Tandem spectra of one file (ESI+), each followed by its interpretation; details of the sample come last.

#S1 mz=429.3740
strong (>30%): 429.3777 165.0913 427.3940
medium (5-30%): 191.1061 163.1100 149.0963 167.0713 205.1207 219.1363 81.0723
Low-mass fragments fit 165.0913 C10H13O2+, 149.0963 C10H13O+. No confident formula. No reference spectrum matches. Elutes at 536 s.

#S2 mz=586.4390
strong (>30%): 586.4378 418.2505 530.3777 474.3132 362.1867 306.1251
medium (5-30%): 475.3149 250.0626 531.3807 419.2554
Mass differences fit C4H8 to 530.3777. C36H61NO3P+; most likely C36H60NO3P as [M+H]+. No structure assigned. Likely class: Benzene and substituted derivatives. Estimated probability 0.80. Elutes at 538 s.
Chance of each structure for C36H60NO3P [M+H]+: CCCCN(CCCC)P(=O)(Oc1ccc(C(C)(C)C)cc1C(C)(C)C)Oc1ccc(C(C)(C)C)cc1C(C)(C)C (in silico), p=0.11 | CC(C)(C)c1cc(C(C)(C)C)c(OP(N)(=O)Oc2c(C(C)(C)C)cc(C(C)(C)C)cc2C(C)(C)C)c(C(C)(C)C)c1 (in silico), p=0.03 | something else, p=0.86

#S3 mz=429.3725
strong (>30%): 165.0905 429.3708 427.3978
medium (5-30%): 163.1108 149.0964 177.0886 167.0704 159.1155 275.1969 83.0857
Composition C29H49O2+; not identified further. Elutes at 538 s.

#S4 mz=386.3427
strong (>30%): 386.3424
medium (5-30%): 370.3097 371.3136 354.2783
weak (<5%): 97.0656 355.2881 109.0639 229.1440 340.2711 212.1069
No confident formula. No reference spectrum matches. Elutes at 538 s.

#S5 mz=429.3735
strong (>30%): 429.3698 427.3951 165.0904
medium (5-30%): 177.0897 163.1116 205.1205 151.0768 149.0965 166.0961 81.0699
Low-mass fragments fit 163.1116 C11H15O+, 149.0965 C10H13O+, 81.0699 C6H9+. No confident formula. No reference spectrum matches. Elutes at 538 s.

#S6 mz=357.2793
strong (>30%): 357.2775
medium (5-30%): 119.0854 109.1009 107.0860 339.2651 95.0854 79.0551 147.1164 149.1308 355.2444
Composition C24H37O2+; not identified further. Elutes at 540 s.

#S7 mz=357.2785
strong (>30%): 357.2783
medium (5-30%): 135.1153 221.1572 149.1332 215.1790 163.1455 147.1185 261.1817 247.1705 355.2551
Composition C24H37O2+; not identified further. Elutes at 541 s.

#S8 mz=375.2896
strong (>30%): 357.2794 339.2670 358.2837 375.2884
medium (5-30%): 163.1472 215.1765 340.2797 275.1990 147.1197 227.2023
Mass differences fit H2O to 357.2794. Composition C24H39O3+; not identified further. Elutes at 541 s.

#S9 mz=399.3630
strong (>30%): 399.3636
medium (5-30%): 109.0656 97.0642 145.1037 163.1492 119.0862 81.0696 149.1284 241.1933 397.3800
Tentative composition C28H47O+. Elutes at 542 s.

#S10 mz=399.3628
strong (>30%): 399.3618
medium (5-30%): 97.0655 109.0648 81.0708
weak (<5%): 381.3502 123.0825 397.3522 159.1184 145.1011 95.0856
[M+H]+ of C28H46O; best candidate, uncertain: campest-4-en-3-one, CC(C)C(C)CCC(C)C1CCC2C3CCC4=CC(=O)CCC4(C)C3CCC12C. Estimated probability 0.66. Elutes at 543 s.
Chance of each structure for C28H46O [M+H]+: campest-4-en-3-one, CC(C)C(C)CCC(C)C1CCC2C3CCC4=CC(=O)CCC4(C)C3CCC12C, p=0.66 | CCC(C)CCCC(C)C1CCC2C3CCC4=CC(=O)CCC4(C)C3CCC12C, p=0.03 | something else, p=0.31

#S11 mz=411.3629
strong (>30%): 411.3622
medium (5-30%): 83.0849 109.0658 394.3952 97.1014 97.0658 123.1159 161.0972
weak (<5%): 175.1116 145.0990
Tentative composition C29H47O+. This scan alone may not settle the call. Estimated probability 0.81. Elutes at 546 s.

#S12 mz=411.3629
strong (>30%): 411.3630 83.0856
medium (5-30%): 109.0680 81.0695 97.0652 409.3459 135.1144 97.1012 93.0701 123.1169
Tentative composition C29H47O+. Estimated probability 0.55. Elutes at 548 s.
Chance of each structure for C29H46O [M+H]+: CC(=CCC(C)C1CC1C)C1CCC2C3CC=C4CC(O)CCC4(C)C3CCC12C, p=0.05 | Stigmasta-4,22-dien-3-one, CCC(C=CC(C)C1CCC2C3CCC4=CC(=O)CCC4(C)C3CCC12C)C(C)C, p=0.04 | CC(C)=C(C)CCC(C)C1CCC2C3C(C)CC4=CC(=O)CCC4(C)C3CCC12C, p=0.04 | something else, p=0.87

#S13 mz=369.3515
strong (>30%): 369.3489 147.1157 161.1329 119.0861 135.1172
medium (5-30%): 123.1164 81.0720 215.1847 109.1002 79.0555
Low-mass fragments fit 161.1329 C12H17+, 135.1172 C10H15+, 123.1164 C9H15+, 119.0861 C9H11+. No confident formula. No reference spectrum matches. Elutes at 549 s.

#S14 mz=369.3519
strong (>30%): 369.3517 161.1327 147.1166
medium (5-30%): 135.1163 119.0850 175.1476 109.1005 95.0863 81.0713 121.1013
Tentatively 5beta-cholestane-3alpha,7alpha-diol, CC(C)CCCC(C)C1CCC2C3C(O)CC4CC(O)CCC4(C)C3CCC12C or a related isomer (C27H48O2, [M+H-2H2O]+). Likely class: Steroids and steroid derivatives. Estimated probability 0.51. Elutes at 549 s.
Chance of each structure for C27H48O2 [M+H-2H2O]+: 5-beta-cholestan-3-beta,6-beta-diol, CC(C)CCCC(C)C1CCC2C3CC(O)C4CC(O)CCC4(C)C3CCC12C, p=0.13 | CC(C)CCCC(C)C1CCC2C3CCC4CC(O)CC(O)C4(C)C3CCC12C, p=0.06 | 5beta-cholestane-3alpha,7alpha-diol, CC(C)CCCC(C)C1CCC2C3C(O)CC4CC(O)CCC4(C)C3CCC12C, p=0.05 | 5alpha-Hydroxycholesterol, CC(C)CCCC(C)C1CCC2C3CCC4(O)CC(O)CCC4(C)C3CCC12C, p=0.05 | something else, p=0.71

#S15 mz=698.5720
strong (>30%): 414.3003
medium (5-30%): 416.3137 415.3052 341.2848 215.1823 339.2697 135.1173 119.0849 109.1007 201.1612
C44H76NO5+; most likely C44H75NO5 as [M+H]+. No structure assigned. Estimated probability 0.82. Elutes at 550 s.
Chance of each structure for C44H75NO5 [M+H]+: CCCCCCCCC=CCCCCCCCC(=O)OC1CCC2(C)C(CCC3C2CCC2(C)C(C(C)CCC(=O)NCC(=O)O)CCC32)C1, p=0.45 | CCCCCCCCC=CCCCCCCCC(=O)OC1CC2C(CCC3CCCCC32C)C2CCC(C(C)CCC(=O)NCC(=O)O)C12C (in silico), p=0.05 | something else, p=0.50

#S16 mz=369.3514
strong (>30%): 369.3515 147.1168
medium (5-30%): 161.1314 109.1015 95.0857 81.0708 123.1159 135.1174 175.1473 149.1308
Tentatively 5-beta-cholestan-3-beta,6-beta-diol, CC(C)CCCC(C)C1CCC2C3CC(O)C4CC(O)CCC4(C)C3CCC12C or a related isomer (C27H48O2, [M+H-2H2O]+). Estimated probability 0.67. Elutes at 550 s.
Chance of each structure: Cholesterol, CC(C)CCCC(C)C1CCC2C3CC=C4CC(O)CCC4(C)C3CCC12C as [M+H-H2O]+, p=0.30 | 5-beta-cholestan-3-beta,6-beta-diol, CC(C)CCCC(C)C1CCC2C3CC(O)C4CC(O)CCC4(C)C3CCC12C as [M+H-2H2O]+, p=0.05 | something else, p=0.65

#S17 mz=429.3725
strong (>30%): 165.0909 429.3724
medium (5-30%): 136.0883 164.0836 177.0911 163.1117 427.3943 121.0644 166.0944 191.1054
C29H49O2+; most likely C29H48O2 as [M+H]+. No structure assigned. Likely class: Prenol lipids. Estimated probability 0.82. Elutes at 550 s.
Chance of each structure for C29H48O2 [M+H]+: C=C(C)CCCC(C)CCCC(C)CCCC1(C)CCc2c(C)c(O)c(C)c(C)c2O1, p=0.30 | C=C(C)C(CCC(C)CCCC(C)C)CCC1(C)CCc2c(C)c(O)c(C)c(C)c2O1, p=0.04 | Cc1c(C)c2c(c(C)c1O)CCC(C)(CCCC(C)CCCC(C)CCC1CC1C)O2, p=0.03 | something else, p=0.63

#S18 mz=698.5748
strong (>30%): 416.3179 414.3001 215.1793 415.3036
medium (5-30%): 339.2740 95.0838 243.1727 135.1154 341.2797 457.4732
Composition C44H76NO5+; not identified further. This scan alone may not settle the call. Elutes at 551 s.

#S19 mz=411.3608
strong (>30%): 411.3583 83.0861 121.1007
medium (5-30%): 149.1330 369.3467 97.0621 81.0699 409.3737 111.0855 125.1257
Low-mass fragments fit 149.1330 C11H17+, 83.0861 C6H11+, 81.0699 C6H9+. No confident formula. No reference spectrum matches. Elutes at 551 s.

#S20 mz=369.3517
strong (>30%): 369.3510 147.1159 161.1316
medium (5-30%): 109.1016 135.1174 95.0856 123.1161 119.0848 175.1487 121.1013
Composition C27H45+; not identified further. Likely class: Steroids and steroid derivatives. Estimated probability 1.00. Elutes at 552 s.

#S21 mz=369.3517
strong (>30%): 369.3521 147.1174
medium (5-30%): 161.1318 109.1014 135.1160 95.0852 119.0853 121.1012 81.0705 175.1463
[M+H-H2O]+ of C27H46O; best candidate, uncertain: Cholesterol, CC(C)CCCC(C)C1CCC2C3CC=C4CC(O)CCC4(C)C3CCC12C. Likely class: Steroids and steroid derivatives. Estimated probability 0.60. Elutes at 553 s.
Chance of each structure for C27H46O [M+H-H2O]+: Cholesterol, CC(C)CCCC(C)C1CCC2C3CC=C4CC(O)CCC4(C)C3CCC12C, p=0.60 | something else, p=0.40

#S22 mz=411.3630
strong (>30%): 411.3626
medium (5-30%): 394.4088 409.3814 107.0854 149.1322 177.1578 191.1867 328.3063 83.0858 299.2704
Tentative composition C29H47O+. This scan alone may not settle the call. Elutes at 554 s.

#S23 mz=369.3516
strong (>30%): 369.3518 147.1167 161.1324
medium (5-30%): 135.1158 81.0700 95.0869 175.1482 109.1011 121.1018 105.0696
Tentatively 5-beta-cholestan-3-beta,6-beta-diol, CC(C)CCCC(C)C1CCC2C3CC(O)C4CC(O)CCC4(C)C3CCC12C or a related isomer (C27H48O2, [M+H-2H2O]+). Likely class: Steroids and steroid derivatives. Estimated probability 0.67. Elutes at 554 s.
Chance of each structure: Cholesterol, CC(C)CCCC(C)C1CCC2C3CC=C4CC(O)CCC4(C)C3CCC12C as [M+H-H2O]+, p=0.30 | 5-beta-cholestan-3-beta,6-beta-diol, CC(C)CCCC(C)C1CCC2C3CC(O)C4CC(O)CCC4(C)C3CCC12C as [M+H-2H2O]+, p=0.05 | something else, p=0.65

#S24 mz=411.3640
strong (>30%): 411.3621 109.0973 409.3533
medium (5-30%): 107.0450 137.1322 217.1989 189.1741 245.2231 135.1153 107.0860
Low-mass fragments fit 137.1322 C10H17+, 107.0860 C8H11+. No confident formula. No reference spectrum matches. Elutes at 554 s.

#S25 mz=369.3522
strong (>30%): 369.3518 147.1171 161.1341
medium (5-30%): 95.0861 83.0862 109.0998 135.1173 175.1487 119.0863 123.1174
Tentatively 5-beta-cholestan-3-beta,6-beta-diol, CC(C)CCCC(C)C1CCC2C3CC(O)C4CC(O)CCC4(C)C3CCC12C or a related isomer (C27H48O2, [M+H-2H2O]+). Likely class: Steroids and steroid derivatives. Estimated probability 0.66. Elutes at 555 s.
Chance of each structure: Cholesterol, CC(C)CCCC(C)C1CCC2C3CC=C4CC(O)CCC4(C)C3CCC12C as [M+H-H2O]+, p=0.30 | 5-beta-cholestan-3-beta,6-beta-diol, CC(C)CCCC(C)C1CCC2C3CC(O)C4CC(O)CCC4(C)C3CCC12C as [M+H-2H2O]+, p=0.05 | something else, p=0.65

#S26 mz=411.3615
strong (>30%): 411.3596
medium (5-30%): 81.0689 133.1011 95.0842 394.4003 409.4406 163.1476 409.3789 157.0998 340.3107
Low-mass fragments fit 133.1011 C10H13+. No confident formula. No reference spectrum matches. Elutes at 555 s.

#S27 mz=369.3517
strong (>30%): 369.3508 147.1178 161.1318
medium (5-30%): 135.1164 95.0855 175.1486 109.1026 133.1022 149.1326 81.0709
Tentatively 5-beta-cholestan-3-beta,6-beta-diol, CC(C)CCCC(C)C1CCC2C3CC(O)C4CC(O)CCC4(C)C3CCC12C or a related isomer (C27H48O2, [M+H-2H2O]+). Likely class: Steroids and steroid derivatives. Estimated probability 0.62. Elutes at 555 s.
Chance of each structure: Cholestan-3-One, CC(C)CCCC(C)C1CCC2C3CCC4CC(=O)CCC4(C)C3CCC12C as [M+H-H2O]+, p=0.14 | 5-beta-cholestan-3-beta,6-beta-diol, CC(C)CCCC(C)C1CCC2C3CC(O)C4CC(O)CCC4(C)C3CCC12C as [M+H-2H2O]+, p=0.05 | CC(C)CCCC(C)C1CCC2C3CCC4CC(O)CC(O)C4(C)C3CCC12C as [M+H-2H2O]+, p=0.05 | 5alpha-Hydroxycholesterol, CC(C)CCCC(C)C1CCC2C3CCC4(O)CC(O)CCC4(C)C3CCC12C as [M+H-2H2O]+, p=0.03 | 5beta-cholestane-3alpha,7alpha-diol, CC(C)CCCC(C)C1CCC2C3C(O)CC4CC(O)CCC4(C)C3CCC12C as [M+H-2H2O]+, p=0.03 | something else, p=0.70

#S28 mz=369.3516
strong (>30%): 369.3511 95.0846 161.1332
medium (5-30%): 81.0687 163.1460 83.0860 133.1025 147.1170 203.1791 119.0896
Composition C27H45+; not identified further. Elutes at 556 s.

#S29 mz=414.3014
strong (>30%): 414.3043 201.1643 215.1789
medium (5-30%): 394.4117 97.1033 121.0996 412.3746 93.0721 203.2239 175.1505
No confident formula. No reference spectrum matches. Elutes at 557 s.

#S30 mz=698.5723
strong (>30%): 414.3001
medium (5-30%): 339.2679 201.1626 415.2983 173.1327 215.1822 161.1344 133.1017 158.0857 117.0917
Tentative composition C44H76NO5+. Estimated probability 0.76. Elutes at 557 s.
Chance of each structure for C44H77NO6 [M+H-H2O]+: CCCCCCCCCCCCCCCCCC(=O)OC1CCC2(C)C(CCC3C2CC(O)C2(C)C(C(C)CCC(=O)NCC(=O)O)CCC32)C1, p=0.30 | something else, p=0.70

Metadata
Sample origin: Homo sapiens
Acquired on: maXis
Extract: 90% ethanol
Material: feces (swab extract)
Project: AMG 500 09202016
Repository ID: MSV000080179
